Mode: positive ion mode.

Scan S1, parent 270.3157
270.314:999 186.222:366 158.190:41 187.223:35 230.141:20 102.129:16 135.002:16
Tentative composition C18H40N+. This spectrum alone may not be enough to confirm it. (p = 0.81). RT 740 s.
Annotated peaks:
158.190 C10H24N+
186.222 C12H28N+ (loss of C6H12)
270.314 C18H40N+ (precursor)

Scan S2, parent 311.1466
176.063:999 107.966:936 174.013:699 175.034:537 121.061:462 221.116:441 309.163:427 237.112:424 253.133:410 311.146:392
Tentative composition C14H24NaO6+. This spectrum alone may not be enough to confirm it. Much of the strong signal is not assigned to this ion. RT 700 s.

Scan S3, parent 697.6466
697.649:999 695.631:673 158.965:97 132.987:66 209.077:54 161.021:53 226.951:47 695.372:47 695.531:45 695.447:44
Tentative formulas, best first: C42H85N2O5+, score 0.15. RT 688 s.

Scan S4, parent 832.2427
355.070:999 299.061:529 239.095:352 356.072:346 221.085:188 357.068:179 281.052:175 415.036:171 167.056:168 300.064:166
Fragments with one fitting formula: 167.056 C6H7N4O2+. RT 750 s.

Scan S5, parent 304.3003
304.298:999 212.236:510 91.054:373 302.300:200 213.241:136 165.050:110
Ion formula C21H38N+; adduct and structure open. RT 837 s.

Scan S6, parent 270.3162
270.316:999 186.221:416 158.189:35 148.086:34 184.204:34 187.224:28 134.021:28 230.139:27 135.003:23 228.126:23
Tentative formulas, best first: C18H40N+, score 0.34. RT 772 s.

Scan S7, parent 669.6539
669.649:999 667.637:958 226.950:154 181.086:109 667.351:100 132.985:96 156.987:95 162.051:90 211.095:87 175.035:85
Tentative formulas, best first: C46H85O2+, score 0.19. RT 827 s.

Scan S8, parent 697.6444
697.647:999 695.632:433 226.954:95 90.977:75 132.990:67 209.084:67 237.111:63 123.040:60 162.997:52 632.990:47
Tentative formulas, best first: C42H85N2O5+, score 0.41. RT 726 s.

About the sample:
Species: Homo sapiens
MS platform: maXis
Material: blood plasma
Project: HNRC Plasma Samples - HIV+ and Control Patients - U19
Tags: U19, HIV, Depression, Human, Plasma, HNRC
Accession: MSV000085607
